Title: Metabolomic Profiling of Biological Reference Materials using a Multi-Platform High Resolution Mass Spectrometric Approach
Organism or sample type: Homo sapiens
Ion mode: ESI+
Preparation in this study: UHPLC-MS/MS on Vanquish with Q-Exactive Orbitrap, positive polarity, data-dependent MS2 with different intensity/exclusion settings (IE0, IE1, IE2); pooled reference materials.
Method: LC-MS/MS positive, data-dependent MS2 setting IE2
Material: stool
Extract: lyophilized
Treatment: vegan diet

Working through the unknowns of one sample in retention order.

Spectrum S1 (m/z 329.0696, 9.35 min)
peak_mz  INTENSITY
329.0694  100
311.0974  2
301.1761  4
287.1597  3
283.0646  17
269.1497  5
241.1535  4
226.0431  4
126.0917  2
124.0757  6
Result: Precursor loses CH2O2 to 283.0646. Formula candidates: C15H13N4O3S+ (51% of fragment height); C9H14N4NaO8+ (46% of fragment height). Top candidate: [M+H]+ of C15H12N4O3S. Assuming C15H13N4O3S+: assigned ions: 283.0646 C14H11N4OS+, 226.0431 C12H8N3S+.

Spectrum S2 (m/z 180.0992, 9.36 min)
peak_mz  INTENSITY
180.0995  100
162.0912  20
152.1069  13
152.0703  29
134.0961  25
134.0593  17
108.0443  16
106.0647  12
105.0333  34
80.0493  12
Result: Low-mass fragments fit 108.0443 C6H6NO+, 106.0647 C7H8N+.

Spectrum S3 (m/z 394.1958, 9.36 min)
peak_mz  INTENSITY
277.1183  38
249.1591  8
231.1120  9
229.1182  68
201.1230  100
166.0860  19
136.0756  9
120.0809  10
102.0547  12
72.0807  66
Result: [M+H]+ of C19H27N3O6; a weak lead is Val-Glu-Phe, CC(C)C(N)C(=O)NC(CCC(=O)O)C(=O)NC(Cc1ccccc1)C(=O)O or something close to it. Likely class: Carboxylic acids and derivatives. Estimated probability 0.68.
Peak assignments: 72.0807 = C4H10N+; 102.0547 = C4H8NO2+; 120.0809 = C8H10N+; 136.0756 = C8H10NO+; 166.0860 = C9H12NO2+; 201.1230 = C9H17N2O3+; 229.1182 = C10H17N2O4+; 231.1120 = C13H15N2O2+; 249.1591 = C14H21N2O2+; 277.1183 = C14H17N2O4+
Structure candidates for C19H27N3O6 [M+H]+, most likely first: Val-Glu-Phe, CC(C)C(N)C(=O)NC(CCC(=O)O)C(=O)NC(Cc1ccccc1)C(=O)O, p=0.68; none of these, p=0.32

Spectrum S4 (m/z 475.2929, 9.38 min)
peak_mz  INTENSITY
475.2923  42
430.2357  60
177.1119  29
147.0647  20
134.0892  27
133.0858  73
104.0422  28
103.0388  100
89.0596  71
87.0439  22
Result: Ion C20H44NO11+, likely [M+NH4]+ of C20H40O11; structure open. The selected precursor is its M+1 isotope peak. Estimated probability 0.87.

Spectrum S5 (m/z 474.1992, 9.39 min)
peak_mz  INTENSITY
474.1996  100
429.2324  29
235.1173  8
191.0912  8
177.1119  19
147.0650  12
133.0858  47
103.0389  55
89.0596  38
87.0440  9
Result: Low-mass fragments fit 147.0650 C6H11O4+, 133.0858 C6H13O3+, 103.0389 C4H7O3+, 89.0596 C4H9O2+, 87.0440 C4H7O2+. Often a marker: 133.0858 (polyethylene glycol unit), 89.0596 (polyethylene glycol unit); isomers are possible. Formula candidates: C18H36NO11S+ (91% of fragment height).

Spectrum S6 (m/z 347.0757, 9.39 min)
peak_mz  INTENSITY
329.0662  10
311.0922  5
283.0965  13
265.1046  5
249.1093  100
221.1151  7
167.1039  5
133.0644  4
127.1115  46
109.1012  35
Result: Ion C12H20NaO8S+, likely [M+Na]+ of C12H20O8S; structure open. Estimated probability 0.84.
Peak assignments: 109.1012 = C8H13+; 127.1115 = C8H15O+; 167.1039 = C8H16NaO2+; 221.1151 = C11H18NaO3+; 249.1093 = C12H18NaO4+; 265.1046 = C12H18NaO5+; 329.0662 = C12H18NaO7S+

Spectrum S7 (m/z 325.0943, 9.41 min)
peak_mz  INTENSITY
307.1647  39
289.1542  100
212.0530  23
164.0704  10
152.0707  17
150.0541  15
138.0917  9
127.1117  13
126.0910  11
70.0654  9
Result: Tentative composition C16H18KN2O3+. This ion alone may not settle the call.

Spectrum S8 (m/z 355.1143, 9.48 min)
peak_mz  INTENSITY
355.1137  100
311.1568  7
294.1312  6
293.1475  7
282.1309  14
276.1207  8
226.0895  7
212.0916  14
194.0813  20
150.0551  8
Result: The ion is C18H20NaO6+. This ion alone may not settle the call.

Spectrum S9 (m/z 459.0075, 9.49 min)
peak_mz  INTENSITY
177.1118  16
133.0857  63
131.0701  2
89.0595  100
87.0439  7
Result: Low-mass fragments fit 133.0857 C6H13O3+, 89.0595 C4H9O2+, 87.0439 C4H7O2+. Often a marker: 133.0857 (polyethylene glycol unit), 89.0595 (polyethylene glycol unit); isomers are possible. Formula candidates: C13H17O14P2+ (96% of fragment height).

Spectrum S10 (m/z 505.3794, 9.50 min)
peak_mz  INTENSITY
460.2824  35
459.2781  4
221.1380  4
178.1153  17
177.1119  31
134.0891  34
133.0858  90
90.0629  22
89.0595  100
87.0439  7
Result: Low-mass fragments fit 133.0858 C6H13O3+, 89.0595 C4H9O2+, 87.0439 C4H7O2+. Often a marker: 133.0858 (polyethylene glycol unit), 89.0595 (polyethylene glycol unit); isomers are possible.

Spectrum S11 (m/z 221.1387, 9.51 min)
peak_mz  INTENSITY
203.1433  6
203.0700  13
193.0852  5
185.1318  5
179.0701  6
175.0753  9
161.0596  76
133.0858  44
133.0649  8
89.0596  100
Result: Low-mass fragments fit 133.0858 C6H13O3+, 89.0596 C4H9O2+. Often a marker: 133.0858 (polyethylene glycol unit), 89.0596 (polyethylene glycol unit); isomers are possible.

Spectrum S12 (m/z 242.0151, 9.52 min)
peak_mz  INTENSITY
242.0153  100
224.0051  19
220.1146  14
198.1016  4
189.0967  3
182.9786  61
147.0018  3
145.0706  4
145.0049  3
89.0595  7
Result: Precursor loses H2O to 224.0051.

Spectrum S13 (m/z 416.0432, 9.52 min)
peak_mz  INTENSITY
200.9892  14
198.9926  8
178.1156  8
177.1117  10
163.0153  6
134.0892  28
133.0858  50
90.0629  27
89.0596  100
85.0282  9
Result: Low-mass fragments fit 133.0858 C6H13O3+, 89.0596 C4H9O2+, 85.0282 C4H5O2+. Often a marker: 133.0858 (polyethylene glycol unit), 89.0596 (polyethylene glycol unit); isomers are possible.

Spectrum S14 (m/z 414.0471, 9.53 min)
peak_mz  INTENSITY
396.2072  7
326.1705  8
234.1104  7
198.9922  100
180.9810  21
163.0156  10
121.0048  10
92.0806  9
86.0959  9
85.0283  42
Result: [M+NH4]+ of C12H19Cl3O8; a weak lead is Sucralose, OCC1OC(OC2(CCl)OC(CCl)C(O)C2O)C(O)C(O)C1Cl or something close to it. This ion alone may not settle the call. Estimated probability 0.59.
Peak assignments: 85.0283 = C4H5O2+; 121.0048 = C4H6ClO2+; 163.0156 = C6H8ClO3+; 180.9810 = C6H7Cl2O2+; 198.9922 = C6H9Cl2O3+

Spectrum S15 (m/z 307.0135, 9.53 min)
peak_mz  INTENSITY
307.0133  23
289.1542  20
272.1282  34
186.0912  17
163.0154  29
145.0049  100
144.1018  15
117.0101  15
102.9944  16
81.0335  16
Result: Low-mass fragments fit 81.0335 C5H5O+.
